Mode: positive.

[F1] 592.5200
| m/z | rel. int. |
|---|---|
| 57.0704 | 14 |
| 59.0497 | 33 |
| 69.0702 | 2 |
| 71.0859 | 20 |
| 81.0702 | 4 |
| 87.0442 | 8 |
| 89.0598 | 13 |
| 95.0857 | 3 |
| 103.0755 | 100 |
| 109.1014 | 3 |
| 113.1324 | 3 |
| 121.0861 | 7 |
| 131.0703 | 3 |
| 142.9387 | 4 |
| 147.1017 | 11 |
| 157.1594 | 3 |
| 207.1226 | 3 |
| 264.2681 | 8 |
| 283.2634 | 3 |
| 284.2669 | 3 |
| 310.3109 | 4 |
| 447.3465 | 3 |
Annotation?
Low-mass fragments fit 89.0598 C4H9O2+, 87.0442 C4H7O2+, 71.0859 C5H11+, 59.0497 C3H7O+, 57.0704 C4H9+. No formula scored well. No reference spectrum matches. It comes off at 420 s.

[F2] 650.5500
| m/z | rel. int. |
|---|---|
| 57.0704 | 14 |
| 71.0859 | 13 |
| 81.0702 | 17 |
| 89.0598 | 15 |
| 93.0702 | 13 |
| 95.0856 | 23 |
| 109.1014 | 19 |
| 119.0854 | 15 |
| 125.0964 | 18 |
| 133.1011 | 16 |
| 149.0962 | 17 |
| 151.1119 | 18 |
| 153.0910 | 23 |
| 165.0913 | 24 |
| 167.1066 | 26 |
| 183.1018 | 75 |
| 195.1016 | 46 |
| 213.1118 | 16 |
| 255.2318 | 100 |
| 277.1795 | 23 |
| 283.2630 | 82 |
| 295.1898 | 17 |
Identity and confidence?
Candidate ion formulas, none certain: C43H72NO3+, score 0.68. If C43H72NO3+: assigned ions: 283.2630 C18H35O2+, 277.1795 C17H25O3+, 255.2318 C16H31O2+, 195.1016 C11H15O3+, 183.1018 C10H15O3+, 167.1066 C10H15O2+, 165.0913 C10H13O2+, 153.0910 C9H13O2+, 151.1119 C10H15O+, 149.0962 C10H13O+, 119.0854 C9H11+, 109.1014 C8H13+, 95.0856 C7H11+, 93.0702 C7H9+, 81.0702 C6H9+, 71.0859 C5H11+, 57.0704 C4H9+. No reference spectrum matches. It comes off at 417 s.

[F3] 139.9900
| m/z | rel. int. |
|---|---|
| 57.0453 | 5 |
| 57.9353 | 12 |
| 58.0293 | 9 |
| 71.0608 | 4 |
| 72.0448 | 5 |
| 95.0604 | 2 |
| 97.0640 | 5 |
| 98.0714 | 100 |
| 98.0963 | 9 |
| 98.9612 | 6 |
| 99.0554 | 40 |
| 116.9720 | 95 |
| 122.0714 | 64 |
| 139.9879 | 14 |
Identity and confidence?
No formula scored well. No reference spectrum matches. It comes off at 418 s.

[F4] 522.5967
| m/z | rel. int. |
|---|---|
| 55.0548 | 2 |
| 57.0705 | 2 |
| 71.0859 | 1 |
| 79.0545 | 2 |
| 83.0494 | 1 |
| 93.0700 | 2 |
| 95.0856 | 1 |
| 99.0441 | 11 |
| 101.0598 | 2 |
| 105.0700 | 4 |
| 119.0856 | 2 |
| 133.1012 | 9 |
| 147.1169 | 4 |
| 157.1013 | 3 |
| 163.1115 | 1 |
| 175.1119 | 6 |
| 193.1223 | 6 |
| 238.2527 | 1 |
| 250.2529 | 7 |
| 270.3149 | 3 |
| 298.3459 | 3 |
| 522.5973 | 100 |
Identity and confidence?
Tentative composition C36H76N+. A better scan would help confirm this. It comes off at 418 s.

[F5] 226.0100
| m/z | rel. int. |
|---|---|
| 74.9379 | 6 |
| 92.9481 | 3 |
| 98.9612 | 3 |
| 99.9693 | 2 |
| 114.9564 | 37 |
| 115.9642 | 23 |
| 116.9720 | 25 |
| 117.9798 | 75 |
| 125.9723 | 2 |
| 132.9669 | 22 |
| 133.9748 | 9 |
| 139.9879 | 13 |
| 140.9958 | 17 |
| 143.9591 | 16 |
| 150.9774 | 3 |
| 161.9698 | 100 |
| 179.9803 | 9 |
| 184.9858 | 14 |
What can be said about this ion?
Likely inorganic or metal-containing ion. Estimated probability 0.80. It comes off at 421 s.

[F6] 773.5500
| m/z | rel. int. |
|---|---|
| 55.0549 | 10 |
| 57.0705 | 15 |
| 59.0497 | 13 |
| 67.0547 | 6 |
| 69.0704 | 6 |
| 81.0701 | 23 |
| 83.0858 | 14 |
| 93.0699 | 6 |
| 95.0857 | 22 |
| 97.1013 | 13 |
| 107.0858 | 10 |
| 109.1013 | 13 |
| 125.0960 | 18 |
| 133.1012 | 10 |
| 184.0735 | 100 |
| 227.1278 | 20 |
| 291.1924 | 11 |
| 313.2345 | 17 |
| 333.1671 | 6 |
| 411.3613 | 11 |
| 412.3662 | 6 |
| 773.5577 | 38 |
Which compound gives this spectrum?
Low-mass fragments fit 109.1013 C8H13+, 107.0858 C8H11+, 97.1013 C7H13+, 95.0857 C7H11+, 93.0699 C7H9+, 83.0858 C6H11+, 81.0701 C6H9+, 69.0704 C5H9+, 67.0547 C5H7+, 59.0497 C3H7O+, 57.0705 C4H9+, 55.0549 C4H7+. No formula scored well. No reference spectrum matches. It comes off at 422 s.

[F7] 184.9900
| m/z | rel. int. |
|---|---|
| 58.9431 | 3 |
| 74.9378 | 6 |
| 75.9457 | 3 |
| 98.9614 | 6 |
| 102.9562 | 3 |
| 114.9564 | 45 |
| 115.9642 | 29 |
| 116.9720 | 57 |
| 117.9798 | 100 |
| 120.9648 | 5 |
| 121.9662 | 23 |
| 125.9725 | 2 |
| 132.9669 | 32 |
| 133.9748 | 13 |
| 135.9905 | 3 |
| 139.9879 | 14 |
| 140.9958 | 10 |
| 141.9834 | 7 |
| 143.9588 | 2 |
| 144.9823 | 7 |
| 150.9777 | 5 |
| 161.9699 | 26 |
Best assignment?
Likely inorganic or metal-containing ion. Estimated probability 0.80. It comes off at 420 s.

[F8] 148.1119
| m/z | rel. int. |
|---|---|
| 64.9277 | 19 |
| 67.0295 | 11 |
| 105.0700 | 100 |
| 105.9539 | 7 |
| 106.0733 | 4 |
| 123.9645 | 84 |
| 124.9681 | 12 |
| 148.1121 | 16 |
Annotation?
Composition C10H14N+; not identified further. A better scan would help confirm this. Some main peaks are unassigned, so the spectrum may be mixed. It comes off at 421 s.

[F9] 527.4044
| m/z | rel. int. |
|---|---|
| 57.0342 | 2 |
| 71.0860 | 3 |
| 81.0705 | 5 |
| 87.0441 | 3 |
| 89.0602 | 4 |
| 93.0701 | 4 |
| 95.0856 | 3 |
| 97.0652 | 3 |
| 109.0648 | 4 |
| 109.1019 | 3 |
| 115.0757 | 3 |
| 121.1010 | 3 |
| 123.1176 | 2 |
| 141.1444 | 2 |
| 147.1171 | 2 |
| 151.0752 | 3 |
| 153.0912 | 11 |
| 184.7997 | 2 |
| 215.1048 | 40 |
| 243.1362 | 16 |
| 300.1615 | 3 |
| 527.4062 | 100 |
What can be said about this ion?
Low-mass fragments fit 147.1171 C11H15+, 123.1176 C9H15+, 115.0757 C6H11O2+, 109.1019 C8H13+, 97.0652 C6H9O+, 95.0856 C7H11+, 93.0701 C7H9+, 89.0602 C4H9O2+, 87.0441 C4H7O2+, 81.0705 C6H9+, 71.0860 C5H11+, 57.0342 C3H5O+. No formula scored well. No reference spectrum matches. It comes off at 418 s.

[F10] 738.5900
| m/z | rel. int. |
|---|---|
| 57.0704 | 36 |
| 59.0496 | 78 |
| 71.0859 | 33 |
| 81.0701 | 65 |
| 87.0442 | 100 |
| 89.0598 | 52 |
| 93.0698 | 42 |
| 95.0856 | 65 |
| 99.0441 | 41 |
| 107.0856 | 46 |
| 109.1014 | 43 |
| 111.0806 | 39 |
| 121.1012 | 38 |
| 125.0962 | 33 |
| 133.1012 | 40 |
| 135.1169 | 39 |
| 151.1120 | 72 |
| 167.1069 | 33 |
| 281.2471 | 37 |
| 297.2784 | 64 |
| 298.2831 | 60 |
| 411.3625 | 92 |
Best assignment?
A weak lead: HexCer 35:0;O2, C41H81NO8, [M+Na]+. This ion alone may not settle the call. Estimated probability 0.62. It comes off at 426 s.
Peak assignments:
  297.2784 = C19H37O2+
  167.1069 = C10H15O2+
  151.1120 = C10H15O+
  135.1169 = C10H15+
  111.0806 = C7H11O+
  109.1014 = C8H13+
  107.0856 = C8H11+
  99.0441 = C5H7O2+
  95.0856 = C7H11+
  93.0698 = C7H9+
  87.0442 = C4H7O2+
  81.0701 = C6H9+
  71.0859 = C5H11+
  59.0496 = C3H7O+
  57.0704 = C4H9+

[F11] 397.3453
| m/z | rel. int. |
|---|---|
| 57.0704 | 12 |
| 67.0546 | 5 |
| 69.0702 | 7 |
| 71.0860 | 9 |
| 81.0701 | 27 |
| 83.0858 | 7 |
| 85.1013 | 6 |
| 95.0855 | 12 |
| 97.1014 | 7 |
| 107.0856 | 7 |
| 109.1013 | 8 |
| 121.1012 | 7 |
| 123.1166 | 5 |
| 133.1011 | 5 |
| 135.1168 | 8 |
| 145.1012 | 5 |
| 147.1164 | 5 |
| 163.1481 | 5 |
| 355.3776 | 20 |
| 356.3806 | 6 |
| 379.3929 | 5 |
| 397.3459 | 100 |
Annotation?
Ion C28H45O+, likely [M+H]+ of C28H44O; structure open. Likely class: Steroids and steroid derivatives. Estimated probability 0.75. It comes off at 422 s.
Peak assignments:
  397.3459 = C28H45O+ (precursor)
  163.1481 = C12H19+
  147.1164 = C11H15+
  145.1012 = C11H13+
  135.1168 = C10H15+
  123.1166 = C9H15+
  109.1013 = C8H13+
  107.0856 = C8H11+
  97.1014 = C7H13+
  95.0855 = C7H11+
  85.1013 = C6H13+
  83.0858 = C6H11+
  81.0701 = C6H9+
  71.0860 = C5H11+
  69.0702 = C5H9+
  67.0546 = C5H7+
  57.0704 = C4H9+
Ranked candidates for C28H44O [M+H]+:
  campesta-3,5-dien-7-one, CC(C)C(C)CCC(C)C1CCC2C3C(=O)C=C4C=CCCC4(C)C3CCC12C (10%)
  not listed (90%)

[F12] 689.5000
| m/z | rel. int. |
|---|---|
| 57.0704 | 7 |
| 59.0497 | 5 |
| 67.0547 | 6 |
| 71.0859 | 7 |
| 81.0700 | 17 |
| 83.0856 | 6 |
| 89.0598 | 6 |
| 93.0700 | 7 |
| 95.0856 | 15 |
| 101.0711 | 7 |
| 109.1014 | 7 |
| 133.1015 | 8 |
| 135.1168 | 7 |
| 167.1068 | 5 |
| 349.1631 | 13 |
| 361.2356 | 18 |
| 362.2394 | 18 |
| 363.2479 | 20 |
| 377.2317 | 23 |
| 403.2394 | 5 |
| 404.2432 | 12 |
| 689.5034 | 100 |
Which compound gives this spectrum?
Low-mass fragments fit 135.1168 C10H15+, 109.1014 C8H13+, 101.0711 C4H9N2O+, 95.0856 C7H11+, 93.0700 C7H9+, 89.0598 C4H9O2+, 83.0856 C6H11+, 81.0700 C6H9+, 71.0859 C5H11+, 67.0547 C5H7+, 59.0497 C3H7O+, 57.0704 C4H9+. No formula scored well. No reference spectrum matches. It comes off at 423 s.

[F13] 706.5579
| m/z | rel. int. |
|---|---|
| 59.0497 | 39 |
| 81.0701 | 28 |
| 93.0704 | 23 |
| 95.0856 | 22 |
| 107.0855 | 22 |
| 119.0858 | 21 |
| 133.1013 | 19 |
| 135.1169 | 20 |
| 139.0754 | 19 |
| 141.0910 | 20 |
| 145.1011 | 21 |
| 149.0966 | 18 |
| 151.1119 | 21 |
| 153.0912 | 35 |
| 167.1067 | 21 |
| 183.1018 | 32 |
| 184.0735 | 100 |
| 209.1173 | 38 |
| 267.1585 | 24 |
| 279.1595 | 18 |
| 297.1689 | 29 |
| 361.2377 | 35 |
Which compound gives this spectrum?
Low-mass fragments fit 149.0966 C10H13O+, 145.1011 C11H13+, 135.1169 C10H15+, 119.0858 C9H11+, 107.0855 C8H11+, 95.0856 C7H11+, 93.0704 C7H9+, 81.0701 C6H9+, 59.0497 C3H7O+. No formula scored well. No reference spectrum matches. It comes off at 424 s.

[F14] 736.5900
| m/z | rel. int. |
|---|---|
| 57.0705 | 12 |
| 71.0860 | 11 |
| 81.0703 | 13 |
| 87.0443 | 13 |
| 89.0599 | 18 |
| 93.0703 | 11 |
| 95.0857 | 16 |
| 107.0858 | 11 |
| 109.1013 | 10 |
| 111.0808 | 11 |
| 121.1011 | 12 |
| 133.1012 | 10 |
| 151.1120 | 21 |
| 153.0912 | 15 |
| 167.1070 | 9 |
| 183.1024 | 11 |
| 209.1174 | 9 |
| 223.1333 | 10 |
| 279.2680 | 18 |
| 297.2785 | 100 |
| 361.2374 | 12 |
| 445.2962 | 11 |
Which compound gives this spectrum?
Low-mass fragments fit 151.1120 C10H15O+, 111.0808 C7H11O+, 109.1013 C8H13+, 107.0858 C8H11+, 95.0857 C7H11+, 93.0703 C7H9+, 89.0599 C4H9O2+, 87.0443 C4H7O2+, 81.0703 C6H9+, 71.0860 C5H11+, 57.0705 C4H9+. Candidate ion formulas, none certain: C47H78NO5+, score 0.38; C40H82NO10+, score 0.15. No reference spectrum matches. It comes off at 427 s.

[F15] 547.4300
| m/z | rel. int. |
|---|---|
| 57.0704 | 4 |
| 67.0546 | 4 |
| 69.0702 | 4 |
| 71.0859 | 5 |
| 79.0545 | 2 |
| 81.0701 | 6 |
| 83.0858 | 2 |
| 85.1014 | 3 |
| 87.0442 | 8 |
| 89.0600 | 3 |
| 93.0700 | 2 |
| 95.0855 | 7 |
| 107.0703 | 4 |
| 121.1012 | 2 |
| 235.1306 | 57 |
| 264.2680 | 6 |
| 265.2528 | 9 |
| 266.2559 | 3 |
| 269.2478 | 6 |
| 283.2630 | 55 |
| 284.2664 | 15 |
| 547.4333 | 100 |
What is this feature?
Low-mass fragments fit 107.0703 C4H11O3+, 95.0855 C7H11+, 87.0442 C4H7O2+, 85.1014 C6H13+, 81.0701 C6H9+, 71.0859 C5H11+, 69.0702 C5H9+, 67.0546 C5H7+, 57.0704 C4H9+. No formula scored well. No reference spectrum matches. It comes off at 420 s.

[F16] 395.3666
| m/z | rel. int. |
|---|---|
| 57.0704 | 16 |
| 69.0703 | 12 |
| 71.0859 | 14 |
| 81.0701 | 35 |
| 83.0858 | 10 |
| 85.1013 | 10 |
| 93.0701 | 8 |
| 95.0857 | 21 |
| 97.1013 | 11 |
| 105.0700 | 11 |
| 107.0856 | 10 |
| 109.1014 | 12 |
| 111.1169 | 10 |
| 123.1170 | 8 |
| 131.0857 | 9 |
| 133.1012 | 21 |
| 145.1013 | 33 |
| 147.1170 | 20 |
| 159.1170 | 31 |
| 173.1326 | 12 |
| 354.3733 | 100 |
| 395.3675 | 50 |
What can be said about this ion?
Ion C29H47+, likely [M+H-2H2O]+ of C29H50O2; structure open. Likely class: Steroids and steroid derivatives. A better scan would help confirm this. Estimated probability 0.80. It comes off at 422 s.
Peak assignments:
  395.3675 = C29H47+ (precursor)
  173.1326 = C13H17+
  159.1170 = C12H15+
  147.1170 = C11H15+
  145.1013 = C11H13+
  131.0857 = C10H11+
  123.1170 = C9H15+
  111.1169 = C8H15+
  109.1014 = C8H13+
  107.0856 = C8H11+
  105.0700 = C8H9+
  97.1013 = C7H13+
  95.0857 = C7H11+
  93.0701 = C7H9+
  85.1013 = C6H13+
  83.0858 = C6H11+
  81.0701 = C6H9+
  71.0859 = C5H11+
  69.0703 = C5H9+
  57.0704 = C4H9+

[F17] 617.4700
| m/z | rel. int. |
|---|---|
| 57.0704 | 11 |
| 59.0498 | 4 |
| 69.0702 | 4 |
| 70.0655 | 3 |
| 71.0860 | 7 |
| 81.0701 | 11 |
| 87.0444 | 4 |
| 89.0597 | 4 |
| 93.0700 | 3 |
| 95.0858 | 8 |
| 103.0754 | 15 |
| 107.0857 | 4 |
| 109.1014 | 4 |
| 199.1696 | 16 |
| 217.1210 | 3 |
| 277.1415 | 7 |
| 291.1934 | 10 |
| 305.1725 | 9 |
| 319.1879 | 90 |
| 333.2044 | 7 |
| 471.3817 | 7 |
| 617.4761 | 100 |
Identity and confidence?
Low-mass fragments fit 95.0858 C7H11+, 81.0701 C6H9+, 71.0860 C5H11+, 57.0704 C4H9+. No formula scored well. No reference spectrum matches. It comes off at 423 s.

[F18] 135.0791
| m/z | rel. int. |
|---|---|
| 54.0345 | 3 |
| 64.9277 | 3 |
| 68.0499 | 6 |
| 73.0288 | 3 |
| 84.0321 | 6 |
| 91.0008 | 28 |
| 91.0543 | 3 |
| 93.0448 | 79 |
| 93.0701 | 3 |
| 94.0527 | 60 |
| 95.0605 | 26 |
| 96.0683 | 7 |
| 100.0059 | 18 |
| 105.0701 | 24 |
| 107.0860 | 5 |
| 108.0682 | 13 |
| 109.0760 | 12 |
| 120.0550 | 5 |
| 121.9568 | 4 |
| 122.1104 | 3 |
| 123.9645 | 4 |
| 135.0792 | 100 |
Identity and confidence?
Losses from the precursor: HCN to 108.0682. Low-mass fragments fit 120.0550 C6H6N3+, 107.0860 C8H11+, 105.0701 C8H9+, 95.0605 C5H7N2+, 93.0448 C5H5N2+, 68.0499 C4H6N+. No formula scored well. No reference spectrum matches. It comes off at 423 s.

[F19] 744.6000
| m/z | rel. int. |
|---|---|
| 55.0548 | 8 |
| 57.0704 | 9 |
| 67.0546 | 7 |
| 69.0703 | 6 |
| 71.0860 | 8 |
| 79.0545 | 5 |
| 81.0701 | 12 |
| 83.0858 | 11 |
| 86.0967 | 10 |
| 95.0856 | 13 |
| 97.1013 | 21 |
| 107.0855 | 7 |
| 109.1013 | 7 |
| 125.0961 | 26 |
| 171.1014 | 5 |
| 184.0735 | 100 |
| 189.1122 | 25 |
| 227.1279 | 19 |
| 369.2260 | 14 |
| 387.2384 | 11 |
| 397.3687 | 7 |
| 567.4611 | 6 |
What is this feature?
Low-mass fragments fit 109.1013 C8H13+, 107.0855 C8H11+, 97.1013 C7H13+, 95.0856 C7H11+, 86.0967 C5H12N+, 83.0858 C6H11+, 81.0701 C6H9+, 79.0545 C6H7+, 71.0860 C5H11+, 69.0703 C5H9+, 67.0546 C5H7+, 57.0704 C4H9+, 55.0548 C4H7+. No formula scored well. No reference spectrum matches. It comes off at 423 s.

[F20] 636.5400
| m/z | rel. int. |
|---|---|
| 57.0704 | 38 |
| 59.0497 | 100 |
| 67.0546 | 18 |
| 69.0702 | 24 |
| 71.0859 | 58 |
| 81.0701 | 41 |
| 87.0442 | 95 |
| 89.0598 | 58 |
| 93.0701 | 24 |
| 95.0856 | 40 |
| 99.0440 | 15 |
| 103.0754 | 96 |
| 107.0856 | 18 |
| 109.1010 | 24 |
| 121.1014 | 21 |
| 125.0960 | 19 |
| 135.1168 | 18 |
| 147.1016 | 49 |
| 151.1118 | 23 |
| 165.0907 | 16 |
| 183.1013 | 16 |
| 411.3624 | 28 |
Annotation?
Candidate ion formulas, none certain: C35H74NO8+, score 0.79. If C35H74NO8+: assigned ions: 183.1013 C10H15O3+, 165.0907 C10H13O2+, 151.1118 C10H15O+, 147.1016 C7H15O3+, 135.1168 C10H15+, 109.1010 C8H13+, 107.0856 C8H11+, 103.0754 C5H11O2+, 99.0440 C5H7O2+, 95.0856 C7H11+, 93.0701 C7H9+, 87.0442 C4H7O2+, 81.0701 C6H9+, 71.0859 C5H11+, 69.0702 C5H9+, 67.0546 C5H7+, 59.0497 C3H7O+, 57.0704 C4H9+. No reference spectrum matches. It comes off at 418 s.

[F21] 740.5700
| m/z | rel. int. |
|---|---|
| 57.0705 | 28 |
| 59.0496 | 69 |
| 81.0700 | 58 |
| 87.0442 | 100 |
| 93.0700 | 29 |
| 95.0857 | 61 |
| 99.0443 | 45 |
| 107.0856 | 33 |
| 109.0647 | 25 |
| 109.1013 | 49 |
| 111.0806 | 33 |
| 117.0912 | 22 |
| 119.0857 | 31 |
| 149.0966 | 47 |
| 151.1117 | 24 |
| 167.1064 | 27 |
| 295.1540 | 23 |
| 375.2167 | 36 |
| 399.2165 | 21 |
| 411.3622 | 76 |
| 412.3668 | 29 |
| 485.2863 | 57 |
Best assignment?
Low-mass fragments fit 149.0966 C10H13O+, 119.0857 C9H11+, 109.1013 C8H13+, 107.0856 C8H11+, 99.0443 C5H7O2+, 95.0857 C7H11+, 93.0700 C7H9+, 87.0442 C4H7O2+, 81.0700 C6H9+, 59.0496 C3H7O+, 57.0705 C4H9+. No formula scored well. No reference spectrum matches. It comes off at 420 s.

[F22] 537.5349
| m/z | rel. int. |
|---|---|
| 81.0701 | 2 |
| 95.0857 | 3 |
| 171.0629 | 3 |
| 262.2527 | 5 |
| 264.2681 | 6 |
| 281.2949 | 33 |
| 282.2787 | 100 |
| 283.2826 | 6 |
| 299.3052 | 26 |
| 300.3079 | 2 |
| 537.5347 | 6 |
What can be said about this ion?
Likely N-[2-(hexadecanoylamino)ethyl]hexadecanamide, CCCCCCCCCCCCCCCC(=O)NCCNC(=O)CCCCCCCCCCCCCCC or a close isomer (C34H68N2O2, [M+H]+). Likely class: Fatty Acyls. Estimated probability 0.71. It comes off at 418 s.
Peak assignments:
  537.5347 = C34H69N2O2+ (precursor)
  299.3052 = C18H39N2O+
  282.2787 = C18H36NO+
  281.2949 = C18H37N2+
  264.2681 = C18H34N+
  262.2527 = C18H32N+
Ranked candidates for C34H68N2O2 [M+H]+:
  N-[2-(hexadecanoylamino)ethyl]hexadecanamide, CCCCCCCCCCCCCCCC(=O)NCCNC(=O)CCCCCCCCCCCCCCC (71%)
  2-hexyl-N-[2-(2-hexyldecanoylamino)ethyl]decanamide, CCCCCCCCC(CCCCCC)C(=O)NCCNC(=O)C(CCCCCC)CCCCCCCC (4%)
  not listed (25%)

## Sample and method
Source: Homo sapiens
Acquired on: Q Exactive
Study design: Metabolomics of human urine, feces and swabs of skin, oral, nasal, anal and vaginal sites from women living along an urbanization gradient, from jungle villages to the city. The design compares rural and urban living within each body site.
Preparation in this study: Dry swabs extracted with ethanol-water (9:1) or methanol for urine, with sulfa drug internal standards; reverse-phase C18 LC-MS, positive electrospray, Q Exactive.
Method: C18 positive ESI, Q Exactive
Extract: ethanol-water (9:1)
Clinical group: healthy
Material: nasal cavity
Title: Amerindians UrbanizationGradient
